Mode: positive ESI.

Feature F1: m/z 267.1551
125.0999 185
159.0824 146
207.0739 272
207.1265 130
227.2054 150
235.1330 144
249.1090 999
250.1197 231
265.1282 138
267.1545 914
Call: Ion formula probably C13H24NaO4+. A better scan would help confirm this. Some main peaks are unassigned, so the spectrum may be mixed. RT 2.4 min.

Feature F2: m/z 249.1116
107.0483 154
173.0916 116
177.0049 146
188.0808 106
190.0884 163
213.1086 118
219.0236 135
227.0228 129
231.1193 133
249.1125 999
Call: Ion formula probably C14H17O4+. A better scan would help confirm this. RT 2.4 min.

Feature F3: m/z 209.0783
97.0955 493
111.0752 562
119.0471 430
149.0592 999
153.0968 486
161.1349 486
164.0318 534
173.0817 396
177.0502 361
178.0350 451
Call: Ion formula probably C9H14NaO4+. A better scan would help confirm this. RT 2.4 min.

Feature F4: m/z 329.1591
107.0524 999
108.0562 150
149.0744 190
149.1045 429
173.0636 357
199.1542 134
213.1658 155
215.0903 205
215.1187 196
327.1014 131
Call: Ion formula C16H25O7+; adduct and structure open. A better scan would help confirm this. Some main peaks are unassigned, so the spectrum may be mixed. RT 2.4 min.

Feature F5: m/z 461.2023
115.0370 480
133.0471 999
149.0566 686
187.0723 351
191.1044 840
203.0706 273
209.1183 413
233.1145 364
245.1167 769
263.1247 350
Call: Ion formula C21H33O11+; adduct and structure open. A better scan would help confirm this. Some main peaks are unassigned, so the spectrum may be mixed. RT 2.4 min.

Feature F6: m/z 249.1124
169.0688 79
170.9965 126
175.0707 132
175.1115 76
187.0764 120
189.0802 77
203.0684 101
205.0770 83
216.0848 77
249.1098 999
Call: Ion formula C14H17O4+; adduct and structure open. A better scan would help confirm this. RT 2.4 min.

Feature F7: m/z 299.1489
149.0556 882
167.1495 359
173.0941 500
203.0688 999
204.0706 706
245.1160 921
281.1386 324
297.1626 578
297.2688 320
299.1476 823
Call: Ion formula probably C15H23O6+. A better scan would help confirm this. Some main peaks are unassigned, so the spectrum may be mixed. RT 2.4 min.

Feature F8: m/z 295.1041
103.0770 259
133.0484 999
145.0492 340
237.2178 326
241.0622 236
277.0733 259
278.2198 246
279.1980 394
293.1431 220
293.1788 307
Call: Ion formula probably C11H19O9+. A better scan would help confirm this. Some main peaks are unassigned, so the spectrum may be mixed. RT 2.5 min.

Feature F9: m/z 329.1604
107.0501 999 C7H7O+
108.0564 125
149.0965 414 C10H13O+
150.1000 94
173.0644 90
207.1062 90
215.1091 204
233.0827 179
233.1155 123 C14H17O3+ (C2H8O4 lost)
275.1303 169
Call: Likely formula C16H24O7 ([M+H]+, ion C16H25O7+). A better scan would help confirm this. Estimated probability 0.81. RT 2.5 min.
Possible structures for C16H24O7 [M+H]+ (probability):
  Rhododendrin, CC(CCc1ccc(O)cc1)OC1OC(CO)C(O)C(O)C1O 0.23
  CC(O)CCc1ccc(OC2OC(CO)C(O)C(O)C2O)cc1 0.15
  none of these 0.62

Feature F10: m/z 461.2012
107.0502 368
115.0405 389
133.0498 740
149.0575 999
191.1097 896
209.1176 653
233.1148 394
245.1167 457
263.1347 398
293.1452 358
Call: Ion formula C21H33O11+; adduct and structure open. Some main peaks are unassigned, so the spectrum may be mixed. RT 2.5 min.

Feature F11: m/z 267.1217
99.0457 42
161.0999 47
171.0773 51
189.0875 50
216.0751 42
249.1102 999 C14H17O4+ (H2O lost)
250.1130 96
265.1414 44
267.1184 149
Call: Likely formula C14H18O5 ([M+H]+, ion C14H19O5+). A better scan would help confirm this. Estimated probability 0.78. RT 2.5 min.

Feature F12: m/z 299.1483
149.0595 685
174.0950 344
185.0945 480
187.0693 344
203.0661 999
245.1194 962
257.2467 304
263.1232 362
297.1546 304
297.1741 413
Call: Ion formula probably C15H23O6+. A better scan would help confirm this. Some main peaks are unassigned, so the spectrum may be mixed. RT 2.5 min.

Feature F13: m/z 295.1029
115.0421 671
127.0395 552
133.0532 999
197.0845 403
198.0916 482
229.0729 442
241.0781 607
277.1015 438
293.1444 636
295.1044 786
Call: Ion formula probably C11H19O9+. A better scan would help confirm this. Some main peaks are unassigned, so the spectrum may be mixed. RT 2.5 min.

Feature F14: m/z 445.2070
159.0851 64
167.1110 50
176.1152 52
187.1107 94 C13H15O+
193.0871 98 C11H13O3+
201.1186 59
247.1310 136 C15H19O3+
265.1423 999 C15H21O4+
266.1474 269
283.1551 59 C15H23O5+
Call: Likely formula C21H32O10 ([M+H]+, ion C21H33O10+). Estimated probability 0.87. RT 2.5 min.
Possible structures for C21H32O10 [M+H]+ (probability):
  dihydrophaseic acid 4-O-glucoside, CC(C=CC1(O)C2(C)COC1(C)CC(OC1OC(CO)C(O)C(O)C1O)C2)=CC(=O)O 0.21
  none of these 0.79

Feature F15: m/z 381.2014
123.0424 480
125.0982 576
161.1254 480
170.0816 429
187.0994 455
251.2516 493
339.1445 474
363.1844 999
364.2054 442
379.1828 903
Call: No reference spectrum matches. Formula: undetermined. RT 2.5 min.

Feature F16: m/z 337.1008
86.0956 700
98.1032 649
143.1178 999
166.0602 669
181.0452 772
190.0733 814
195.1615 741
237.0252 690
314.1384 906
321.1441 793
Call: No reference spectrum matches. Formula: undetermined. By mass alone: 86.0956 C5H12N+. RT 2.5 min.

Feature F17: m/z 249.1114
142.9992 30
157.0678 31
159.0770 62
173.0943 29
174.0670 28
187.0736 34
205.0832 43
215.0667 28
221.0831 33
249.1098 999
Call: Ion formula probably C14H17O4+. RT 2.5 min.

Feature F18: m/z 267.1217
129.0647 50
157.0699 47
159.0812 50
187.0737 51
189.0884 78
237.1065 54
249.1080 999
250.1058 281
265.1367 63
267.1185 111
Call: Ion formula C14H19O5+; adduct and structure open. A better scan would help confirm this. RT 2.5 min.

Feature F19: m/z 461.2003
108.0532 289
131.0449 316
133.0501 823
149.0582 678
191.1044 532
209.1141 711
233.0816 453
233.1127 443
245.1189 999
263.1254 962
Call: Ion formula C21H33O11+; adduct and structure open. Some main peaks are unassigned, so the spectrum may be mixed. RT 2.5 min.

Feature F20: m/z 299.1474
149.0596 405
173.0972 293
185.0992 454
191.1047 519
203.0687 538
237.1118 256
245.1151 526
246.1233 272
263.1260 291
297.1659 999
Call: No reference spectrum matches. Formula: undetermined. Neutral losses: 2 H2O to 263.1260, 3 H2O to 245.1151. RT 2.5 min.

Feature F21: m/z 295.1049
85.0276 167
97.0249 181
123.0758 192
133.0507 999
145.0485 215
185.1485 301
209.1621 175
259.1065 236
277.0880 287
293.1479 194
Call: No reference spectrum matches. Formula: undetermined. Neutral losses: C6H10O5 to 133.0507. RT 2.5 min.

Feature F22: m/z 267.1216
159.0776 58
161.0933 47
172.0512 42
174.0652 45
175.0738 41 C11H11O2+ (C3H8O3 lost)
187.0746 85 C12H11O2+ (C2H8O3 lost)
249.1106 999 C14H17O4+ (H2O lost)
250.1110 114
267.1183 69
Call: Likely formula C14H18O5 ([M+H]+, ion C14H19O5+). A better scan would help confirm this. Estimated probability 0.78. RT 2.5 min.

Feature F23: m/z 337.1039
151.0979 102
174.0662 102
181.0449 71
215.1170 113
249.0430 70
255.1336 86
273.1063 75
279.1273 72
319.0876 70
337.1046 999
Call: Ion formula probably C15H22KO6+. This ion alone may not settle the call. RT 2.5 min.

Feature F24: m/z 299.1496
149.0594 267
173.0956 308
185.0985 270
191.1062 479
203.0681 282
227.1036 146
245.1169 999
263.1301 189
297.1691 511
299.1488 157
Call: Ion formula probably C15H23O6+. A better scan would help confirm this. RT 2.6 min.

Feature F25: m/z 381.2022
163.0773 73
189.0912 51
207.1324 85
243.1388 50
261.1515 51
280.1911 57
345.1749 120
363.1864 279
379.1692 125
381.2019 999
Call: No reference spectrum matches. Formula: undetermined. RT 2.6 min.

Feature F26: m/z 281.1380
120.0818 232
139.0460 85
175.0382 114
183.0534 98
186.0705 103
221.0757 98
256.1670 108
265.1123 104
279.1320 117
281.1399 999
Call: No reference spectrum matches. Formula: undetermined. By mass alone: 120.0818 C8H10N+. RT 2.6 min.

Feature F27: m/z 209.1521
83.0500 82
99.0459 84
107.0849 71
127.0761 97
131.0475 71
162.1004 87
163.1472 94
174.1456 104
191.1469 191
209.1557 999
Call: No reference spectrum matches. Formula: undetermined. Neutral losses: CH2O2 to 163.1472. RT 2.6 min.

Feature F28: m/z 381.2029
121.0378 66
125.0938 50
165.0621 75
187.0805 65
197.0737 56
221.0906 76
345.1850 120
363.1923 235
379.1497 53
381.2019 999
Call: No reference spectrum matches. Formula: undetermined. Neutral losses: H2O to 363.1923. RT 2.6 min.

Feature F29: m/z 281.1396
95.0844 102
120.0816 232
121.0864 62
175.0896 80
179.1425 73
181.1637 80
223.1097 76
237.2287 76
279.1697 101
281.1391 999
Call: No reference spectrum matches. Formula: undetermined. By mass alone: 120.0816 C8H10N+. RT 2.6 min.

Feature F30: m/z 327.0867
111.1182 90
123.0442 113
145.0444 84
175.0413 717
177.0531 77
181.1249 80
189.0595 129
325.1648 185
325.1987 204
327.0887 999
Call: Ion formula probably C18H15O6+. RT 2.6 min.

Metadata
Species: Homo sapiens
Instrument: maXis
Study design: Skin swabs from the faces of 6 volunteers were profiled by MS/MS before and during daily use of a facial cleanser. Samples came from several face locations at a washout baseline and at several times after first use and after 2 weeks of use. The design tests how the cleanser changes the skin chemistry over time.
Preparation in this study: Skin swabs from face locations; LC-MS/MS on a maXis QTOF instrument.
This injection: material: facial skin swab; treatment: Colgate facial cleanser; time: day 1, 8 hours after first use
Dataset: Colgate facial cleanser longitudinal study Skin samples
